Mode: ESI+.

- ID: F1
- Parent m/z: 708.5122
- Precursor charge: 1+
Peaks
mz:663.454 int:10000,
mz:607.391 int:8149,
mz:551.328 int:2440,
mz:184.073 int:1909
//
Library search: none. Candidate ion formulas, none certain: C44H71NO4P+ 0.10. Losses from the precursor: C2H7N to 663.454. RT 1544 s.

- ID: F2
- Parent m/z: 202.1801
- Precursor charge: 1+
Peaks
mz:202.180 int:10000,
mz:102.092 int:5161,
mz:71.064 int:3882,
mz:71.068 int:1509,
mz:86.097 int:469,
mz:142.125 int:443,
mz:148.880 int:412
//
C11H24NO2+; most likely C11H23NO2 as [M+H]+. No structure assigned. RT 1554 s.

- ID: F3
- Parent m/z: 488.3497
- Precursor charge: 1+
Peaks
mz:264.269 int:10000 (C18H34N+),
mz:488.351 int:2502 (C26H51NO5P+ precursor),
mz:390.374 int:2120 (C26H48NO+ (H3PO4 lost)),
mz:360.990 int:407
//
Likely the lipid CerP 26:1;O2 (C26H52NO6P, [M+H-H2O]+). RT 1559 s.

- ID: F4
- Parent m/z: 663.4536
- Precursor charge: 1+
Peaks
mz:607.391 int:10000 (C38H56O4P+ (C4H8 lost)),
mz:551.329 int:8691 (C34H48O4P+),
mz:663.453 int:3203 (C42H64O4P+ precursor),
mz:495.266 int:2769 (C30H40O4P+)
//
Likely Tris(2,4-di-tert-butylphenyl)phosphate, CC(C)(C)c1ccc(OP(=O)(Oc2ccc(C(C)(C)C)cc2C(C)(C)C)Oc2ccc(C(C)(C)C)cc2C(C)(C)C)c(C(C)(C)C)c1 (C42H63O4P, [M+H]+). RT 1546 s.
Structure candidates for C42H63O4P [M+H]+, most likely first: 0.78 Tris(2,4-di-tert-butylphenyl)phosphate, CC(C)(C)c1ccc(OP(=O)(Oc2ccc(C(C)(C)C)cc2C(C)(C)C)Oc2ccc(C(C)(C)C)cc2C(C)(C)C)c(C(C)(C)C)c1; 0.22 none of these

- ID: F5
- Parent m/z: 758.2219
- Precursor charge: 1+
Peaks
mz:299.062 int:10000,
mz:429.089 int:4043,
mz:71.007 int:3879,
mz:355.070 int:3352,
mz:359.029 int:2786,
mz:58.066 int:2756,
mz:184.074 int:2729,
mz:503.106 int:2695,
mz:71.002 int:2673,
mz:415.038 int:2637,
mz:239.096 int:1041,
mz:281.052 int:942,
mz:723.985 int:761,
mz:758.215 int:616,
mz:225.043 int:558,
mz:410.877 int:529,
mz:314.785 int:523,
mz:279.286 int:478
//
Likely siloxane background ion. RT 1552 s.

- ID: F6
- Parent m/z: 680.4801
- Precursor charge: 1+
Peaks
mz:663.453 int:10000 (C42H64O4P+ (NH3 lost)),
mz:607.393 int:9927 (C38H56O4P+ (C4H11N lost)),
mz:70.995 int:4041,
mz:551.328 int:3372 (C34H48O4P+),
mz:70.999 int:1974,
mz:495.265 int:537,
mz:463.839 int:491,
mz:157.007 int:425,
mz:57.025 int:424,
mz:149.109 int:420,
mz:85.869 int:344,
mz:66.950 int:342
//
[M+NH4]+ of C42H63O4P; probably Tris(2,4-di-tert-butylphenyl)phosphate, CC(C)(C)c1ccc(OP(=O)(Oc2ccc(C(C)(C)C)cc2C(C)(C)C)Oc2ccc(C(C)(C)C)cc2C(C)(C)C)c(C(C)(C)C)c1 or a near isomer. Class: Organic phosphoric acids and derivatives. RT 1554 s.
Structure candidates for C42H63O4P [M+NH4]+, most likely first: 0.35 Tris(2,4-di-tert-butylphenyl)phosphate, CC(C)(C)c1ccc(OP(=O)(Oc2ccc(C(C)(C)C)cc2C(C)(C)C)Oc2ccc(C(C)(C)C)cc2C(C)(C)C)c(C(C)(C)C)c1; 0.04 tris(3,5-ditert-butylphenyl) phosphate, CC(C)(C)c1cc(OP(=O)(Oc2cc(C(C)(C)C)cc(C(C)(C)C)c2)Oc2cc(C(C)(C)C)cc(C(C)(C)C)c2)cc(C(C)(C)C)c1; 0.61 none of these

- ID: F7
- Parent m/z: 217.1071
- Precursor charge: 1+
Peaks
mz:217.107 int:10000 (C10H17O5+ precursor),
mz:173.081 int:7256 (C8H13O4+ (C2H4O lost)),
mz:155.070 int:3853 (C8H11O3+ (C2H6O2 lost)),
mz:71.089 int:2910,
mz:111.044 int:2200 (C6H7O2+),
mz:199.097 int:1100 (C10H15O4+ (H2O lost)),
mz:89.061 int:1041 (C4H9O2+),
mz:71.085 int:850 (C5H11+),
mz:129.055 int:519 (C6H9O3+ (C4H8O2 lost)),
mz:147.930 int:274,
mz:101.060 int:272
//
[M+H]+ of C10H16O5; best candidate, uncertain: Lactone G (AA-DEG), O=C1CCCCC(=O)OCCOCCO1. This scan alone may not settle the call. RT 1547 s.
Structure candidates for C10H16O5 [M+H]+, most likely first: 0.58 Lactone G (AA-DEG), O=C1CCCCC(=O)OCCOCCO1; 0.42 none of these

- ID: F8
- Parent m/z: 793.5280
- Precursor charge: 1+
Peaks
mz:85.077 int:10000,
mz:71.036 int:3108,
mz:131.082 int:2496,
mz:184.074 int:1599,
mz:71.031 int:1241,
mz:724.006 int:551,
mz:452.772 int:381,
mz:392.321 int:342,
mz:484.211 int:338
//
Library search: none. No confident formula. Low-mass fragments fit 131.082 C5H11N2O2+, 85.077 C4H9N2+. RT 1557 s.

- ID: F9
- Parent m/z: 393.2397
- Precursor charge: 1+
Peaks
mz:155.010 int:10000 (C3H8O5P+),
mz:239.237 int:1265 (C16H31O+),
mz:250.752 int:687,
mz:298.846 int:563,
mz:236.755 int:557,
mz:57.071 int:544 (C4H9+),
mz:63.928 int:509
//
Best ion formula, uncertain: C19H38O6P+. RT 1545 s.
Structure candidates for C19H37O6P [M+H]+, most likely first: 0.43 CPA(16:0/0:0), CCCCCCCCCCCCCCCC(=O)OCC1COP(=O)(O)O1; 0.57 none of these

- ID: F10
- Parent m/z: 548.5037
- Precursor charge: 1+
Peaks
mz:149.060 int:10000 (C9H9O2+),
mz:419.352 int:5747 (C27H47O3+),
mz:167.070 int:5225 (C9H11O3+),
mz:107.050 int:4946 (C7H7O+),
mz:205.122 int:600 (C13H17O2+),
mz:475.415 int:585 (C31H55O3+ (C4H11N lost)),
mz:163.112 int:453 (C11H15O+)
//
[M+NH4]+ of C35H62O3; probably Irganox 1076, CCCCCCCCCCCCCCCCCCOC(=O)CCc1cc(C(C)(C)C)c(O)c(C(C)(C)C)c1 or a near isomer. Class: Fatty Acyls. RT 1547 s.
Structure candidates for C35H62O3 [M+NH4]+, most likely first: 0.73 Irganox 1076, CCCCCCCCCCCCCCCCCCOC(=O)CCc1cc(C(C)(C)C)c(O)c(C(C)(C)C)c1; 0.05 octadecyl 3-(2,3-ditert-butyl-4-hydroxyphenyl)propanoate, CCCCCCCCCCCCCCCCCCOC(=O)CCc1ccc(O)c(C(C)(C)C)c1C(C)(C)C; 0.22 none of these

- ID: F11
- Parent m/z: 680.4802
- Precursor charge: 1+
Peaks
mz:663.453 int:10000 (C42H64O4P+ (NH3 lost)),
mz:607.392 int:9463 (C38H56O4P+ (C4H11N lost)),
mz:551.329 int:2964 (C34H48O4P+),
mz:624.385 int:1427,
mz:568.325 int:445,
mz:448.171 int:415,
mz:189.868 int:396,
mz:423.251 int:395,
mz:425.691 int:383,
mz:336.406 int:375,
mz:107.998 int:361,
mz:169.994 int:359,
mz:90.976 int:339,
mz:330.135 int:333,
mz:185.951 int:327
//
[M+NH4]+ of C42H63O4P; best candidate, uncertain: Tris(2,4-di-tert-butylphenyl)phosphate, CC(C)(C)c1ccc(OP(=O)(Oc2ccc(C(C)(C)C)cc2C(C)(C)C)Oc2ccc(C(C)(C)C)cc2C(C)(C)C)c(C(C)(C)C)c1. This scan alone may not settle the call. RT 1544 s.
Structure candidates for C42H63O4P [M+NH4]+, most likely first: 0.68 Tris(2,4-di-tert-butylphenyl)phosphate, CC(C)(C)c1ccc(OP(=O)(Oc2ccc(C(C)(C)C)cc2C(C)(C)C)Oc2ccc(C(C)(C)C)cc2C(C)(C)C)c(C(C)(C)C)c1; 0.32 none of these

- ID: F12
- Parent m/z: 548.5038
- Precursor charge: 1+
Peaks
mz:149.060 int:10000 (C9H9O2+),
mz:419.352 int:5410 (C27H47O3+),
mz:107.050 int:5078 (C7H7O+),
mz:167.070 int:5063 (C9H11O3+),
mz:475.415 int:578 (C31H55O3+ (C4H11N lost)),
mz:205.123 int:564 (C13H17O2+),
mz:163.111 int:390
//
[M+NH4]+ of C35H62O3; probably Irganox 1076, CCCCCCCCCCCCCCCCCCOC(=O)CCc1cc(C(C)(C)C)c(O)c(C(C)(C)C)c1 or a near isomer. Class: Fatty Acyls. RT 1558 s.
Structure candidates for C35H62O3 [M+NH4]+, most likely first: 0.73 Irganox 1076, CCCCCCCCCCCCCCCCCCOC(=O)CCc1cc(C(C)(C)C)c(O)c(C(C)(C)C)c1; 0.05 octadecyl 3-(2,3-ditert-butyl-4-hydroxyphenyl)propanoate, CCCCCCCCCCCCCCCCCCOC(=O)CCc1ccc(O)c(C(C)(C)C)c1C(C)(C)C; 0.22 none of these

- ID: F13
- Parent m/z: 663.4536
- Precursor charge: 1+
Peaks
mz:607.391 int:10000 (C38H56O4P+ (C4H8 lost)),
mz:551.329 int:8535 (C34H48O4P+),
mz:663.453 int:3279 (C42H64O4P+ precursor),
mz:495.266 int:2473 (C30H40O4P+)
//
Likely Tris(2,4-di-tert-butylphenyl)phosphate, CC(C)(C)c1ccc(OP(=O)(Oc2ccc(C(C)(C)C)cc2C(C)(C)C)Oc2ccc(C(C)(C)C)cc2C(C)(C)C)c(C(C)(C)C)c1 (C42H63O4P, [M+H]+). Class: Organic phosphoric acids and derivatives. RT 1557 s.
Structure candidates for C42H63O4P [M+H]+, most likely first: 0.78 Tris(2,4-di-tert-butylphenyl)phosphate, CC(C)(C)c1ccc(OP(=O)(Oc2ccc(C(C)(C)C)cc2C(C)(C)C)Oc2ccc(C(C)(C)C)cc2C(C)(C)C)c(C(C)(C)C)c1; 0.22 none of these

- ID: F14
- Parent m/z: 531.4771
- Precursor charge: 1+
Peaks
mz:149.060 int:10000 (C9H9O2+),
mz:107.050 int:7554 (C7H7O+),
mz:167.071 int:3462 (C9H11O3+),
mz:205.123 int:732 (C13H17O2+),
mz:163.112 int:660 (C11H15O+),
mz:433.380 int:656,
mz:85.102 int:513 (C6H13+),
mz:105.001 int:427,
mz:166.152 int:385,
mz:269.292 int:370,
mz:166.137 int:367,
mz:142.902 int:356,
mz:139.860 int:341,
mz:85.058 int:322
//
[M+H]+ of C35H62O3; probably Irganox 1076, CCCCCCCCCCCCCCCCCCOC(=O)CCc1cc(C(C)(C)C)c(O)c(C(C)(C)C)c1 or a near isomer. RT 1555 s.
Structure candidates for C35H62O3 [M+H]+, most likely first: 0.75 Irganox 1076, CCCCCCCCCCCCCCCCCCOC(=O)CCc1cc(C(C)(C)C)c(O)c(C(C)(C)C)c1; 0.04 octadecyl 3-[3,5-di(butan-2-yl)-4-hydroxyphenyl]propanoate, CCCCCCCCCCCCCCCCCCOC(=O)CCc1cc(C(C)CC)c(O)c(C(C)CC)c1; 0.21 none of these

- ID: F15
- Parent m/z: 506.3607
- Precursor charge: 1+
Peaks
mz:264.269 int:10000 (C18H34N+),
mz:390.373 int:3357,
mz:488.350 int:2766 (C26H51NO5P+ (H2O lost)),
mz:408.384 int:2642 (C26H50NO2+ (H3PO4 lost))
//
Likely the lipid CerP 26:1;O2 (C26H52NO6P, [M+H]+). RT 1560 s.

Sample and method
Mass spectrometer: Q Exactive
Preparation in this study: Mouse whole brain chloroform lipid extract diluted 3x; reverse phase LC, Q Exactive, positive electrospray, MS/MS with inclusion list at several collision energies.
Run type: standard
Method: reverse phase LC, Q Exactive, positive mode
Material: lipid standard mix
Dataset: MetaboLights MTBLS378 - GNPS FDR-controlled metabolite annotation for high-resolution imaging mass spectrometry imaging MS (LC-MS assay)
Tags: GNPS Metabolomics MetaboLights
